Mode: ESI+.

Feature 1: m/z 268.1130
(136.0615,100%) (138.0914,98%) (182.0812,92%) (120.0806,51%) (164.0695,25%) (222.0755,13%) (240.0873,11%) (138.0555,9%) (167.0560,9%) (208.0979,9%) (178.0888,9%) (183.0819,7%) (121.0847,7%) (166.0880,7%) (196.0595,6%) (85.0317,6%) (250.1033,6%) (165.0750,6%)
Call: Fragments with one fitting formula: 167.0560 C6H7N4O2+, 138.0914 C8H12NO+, 138.0555 C7H8NO2+, 136.0615 C5H6N5+, 120.0806 C8H10N+. Possible markers: 136.0615 (protonated adenine), 120.0806 (phenylalanine immonium). RT 22 s.

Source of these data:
Source given for the study: food metagenome
Instrument: maXis
Preparation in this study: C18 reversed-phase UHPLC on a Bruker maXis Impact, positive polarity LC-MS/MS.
Material: olive
Setting: food
Method: maXis Impact C18 RP-UHPLC positive mode
Title: GFOP CMI workshop test data
